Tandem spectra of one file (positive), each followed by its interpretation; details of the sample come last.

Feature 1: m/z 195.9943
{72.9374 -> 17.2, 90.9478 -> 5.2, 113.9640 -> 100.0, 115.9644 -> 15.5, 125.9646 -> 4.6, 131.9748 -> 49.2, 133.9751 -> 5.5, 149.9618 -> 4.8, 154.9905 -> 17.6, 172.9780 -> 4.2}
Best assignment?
Likely inorganic or metal-containing ion. Confidence 0.80. RT = 5.0 min

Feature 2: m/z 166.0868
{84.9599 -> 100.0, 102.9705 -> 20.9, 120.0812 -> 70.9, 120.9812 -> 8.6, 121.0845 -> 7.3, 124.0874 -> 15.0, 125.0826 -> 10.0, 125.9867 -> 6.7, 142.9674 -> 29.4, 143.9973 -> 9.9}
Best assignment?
Likely Phenylalanine, NC(Cc1ccccc1)C(=O)O (C9H11NO2, [M+H]+). Much of the strong signal is not assigned to this ion. RT = 5.0 min

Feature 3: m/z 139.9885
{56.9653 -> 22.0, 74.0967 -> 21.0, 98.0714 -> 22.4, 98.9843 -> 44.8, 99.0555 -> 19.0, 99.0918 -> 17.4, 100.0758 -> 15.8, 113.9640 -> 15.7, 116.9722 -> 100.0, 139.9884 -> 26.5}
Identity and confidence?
Likely inorganic or metal-containing ion. This scan alone may not settle the call. Confidence 0.75. RT = 5.0 min

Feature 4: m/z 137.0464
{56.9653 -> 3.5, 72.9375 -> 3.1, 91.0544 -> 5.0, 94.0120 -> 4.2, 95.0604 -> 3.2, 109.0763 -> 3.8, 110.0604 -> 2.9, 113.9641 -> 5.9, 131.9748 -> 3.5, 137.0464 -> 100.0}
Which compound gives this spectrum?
Best ion formula, uncertain: C5H5N4O+. This spectrum alone may not be enough to confirm it. RT = 5.1 min

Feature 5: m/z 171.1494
{72.0447 -> 60.3 "C3H6NO+ (loss of C6H13N)", 72.9374 -> 13.1, 84.0446 -> 47.6 "C4H6NO+ (loss of C5H13N)", 86.0966 -> 81.0 "C5H12N+ (loss of C4H7NO)", 89.0711 -> 85.2 "C3H9N2O+ (loss of C6H10)", 130.0504 -> 61.9, 130.9669 -> 18.6, 132.1024 -> 21.1, 148.9773 -> 35.9, 171.1495 -> 100.0 "C9H19N2O+ precursor"}
Annotation?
Likely formula C9H18N2O ([M+H]+, ion C9H19N2O+). This scan alone may not settle the call. Confidence 0.81. RT = 5.1 min

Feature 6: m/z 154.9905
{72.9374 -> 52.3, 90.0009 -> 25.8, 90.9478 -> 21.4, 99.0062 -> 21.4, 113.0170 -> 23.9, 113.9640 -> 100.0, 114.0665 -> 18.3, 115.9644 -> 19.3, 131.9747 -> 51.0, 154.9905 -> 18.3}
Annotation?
Likely iron adduct ion: FeC4H7N2O+. Confidence 0.91. RT = 5.1 min

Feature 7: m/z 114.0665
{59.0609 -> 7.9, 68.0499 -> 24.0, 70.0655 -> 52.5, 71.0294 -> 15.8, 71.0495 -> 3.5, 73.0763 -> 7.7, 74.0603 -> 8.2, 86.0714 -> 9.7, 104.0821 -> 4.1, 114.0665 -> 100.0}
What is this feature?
Best ion formula, uncertain: C4H8N3O+. RT = 5.1 min

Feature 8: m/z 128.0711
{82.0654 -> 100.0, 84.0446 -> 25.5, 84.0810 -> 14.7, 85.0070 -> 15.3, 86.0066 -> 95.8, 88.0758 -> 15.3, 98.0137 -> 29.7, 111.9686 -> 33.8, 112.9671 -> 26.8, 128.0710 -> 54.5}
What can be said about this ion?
Best ion formula, uncertain: C6H10NO2+. RT = 5.1 min

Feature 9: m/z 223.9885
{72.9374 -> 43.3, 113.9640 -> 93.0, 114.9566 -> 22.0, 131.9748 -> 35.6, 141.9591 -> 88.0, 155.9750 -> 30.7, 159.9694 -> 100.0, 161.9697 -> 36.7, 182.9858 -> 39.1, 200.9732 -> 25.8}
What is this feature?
Likely inorganic or metal-containing ion. Confidence 0.80. RT = 5.2 min

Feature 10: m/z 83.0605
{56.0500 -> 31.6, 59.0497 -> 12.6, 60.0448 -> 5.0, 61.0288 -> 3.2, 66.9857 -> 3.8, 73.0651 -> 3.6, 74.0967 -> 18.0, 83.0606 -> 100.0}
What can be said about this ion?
Composition C4H7N2+; not identified further. Possibly formed in the source. RT = 5.2 min

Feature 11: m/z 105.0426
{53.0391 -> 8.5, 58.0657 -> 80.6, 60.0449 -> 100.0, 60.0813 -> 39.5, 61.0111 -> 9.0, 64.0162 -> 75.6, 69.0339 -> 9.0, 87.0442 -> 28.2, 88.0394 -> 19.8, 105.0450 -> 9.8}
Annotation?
Composition C4H6N2Na+; not identified further. This ion alone may not settle the call. RT = 5.3 min

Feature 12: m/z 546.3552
{57.0704 -> 2.5, 71.0858 -> 2.5, 86.0966 -> 18.0 "C5H12N+", 104.1072 -> 100.0 "C5H14NO+", 105.1105 -> 5.4, 146.9822 -> 20.5 "C2H5NaO4P+", 341.3053 -> 6.2 "C21H41O3+", 487.2800 -> 23.8 "C23H45NaO7P+ (loss of C3H9N)", 488.2834 -> 6.4, 546.3554 -> 5.6 "C26H54NNaO7P+ precursor"}
Annotation?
Likely formula C26H54NO7P ([M+Na]+, ion C26H54NNaO7P+). Likely class: Glycerophospholipids. Confidence 0.99. RT = 5.4 min

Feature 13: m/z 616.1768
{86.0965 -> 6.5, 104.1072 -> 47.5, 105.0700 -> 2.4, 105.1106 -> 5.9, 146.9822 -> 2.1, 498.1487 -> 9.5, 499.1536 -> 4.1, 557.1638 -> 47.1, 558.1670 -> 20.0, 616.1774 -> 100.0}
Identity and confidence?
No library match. No formula scored well. Small ions: 105.0700 C8H9+, 104.1072 C5H14NO+, 86.0965 C5H12N+. RT = 5.4 min

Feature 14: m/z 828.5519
{57.0704 -> 5.2 "C4H9+", 81.0701 -> 3.9, 86.0966 -> 44.0 "C5H12N+", 95.0857 -> 5.0 "C7H11+", 104.1072 -> 4.0, 125.0003 -> 6.1, 146.9823 -> 54.2 "C2H5NaO4P+", 184.0740 -> 100.0, 645.4864 -> 8.3, 646.4893 -> 4.8}
Which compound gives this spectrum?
Best ion formula, uncertain: C46H80NNaO8P+. Likely class: Glycerophospholipids. Confidence 0.85. RT = 5.4 min

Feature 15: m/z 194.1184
{58.0656 -> 20.4 "C3H8N+", 72.9375 -> 5.0, 112.9670 -> 3.9, 113.9641 -> 35.0, 131.9748 -> 18.6, 135.0446 -> 51.0 "C8H7O2+ (loss of C3H9N)", 136.0876 -> 5.7 "C9H12O+•", 153.0410 -> 8.7, 154.9906 -> 9.1, 194.1185 -> 100.0 "C11H16NO2+ precursor"}
What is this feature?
Likely formula C11H16NO2 ([M]+, ion C11H16NO2+). Confidence 0.74. RT = 5.4 min.
Possible structures for C11H16NO2 [M]+ (probability): 55% (4-carboxyphenyl)methyl-trimethylazanium, C[N+](C)(C)Cc1ccc(C(=O)O)cc1 | 45% none of these

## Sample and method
Source: Mus musculus
Acquired on: Q Exactive
Study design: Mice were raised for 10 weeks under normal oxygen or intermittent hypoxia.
This injection: material: aorta
Project: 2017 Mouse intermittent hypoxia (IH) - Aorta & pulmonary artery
Keywords: intermittent hypoxia, Pulmonary Artery, Aorta
MassIVE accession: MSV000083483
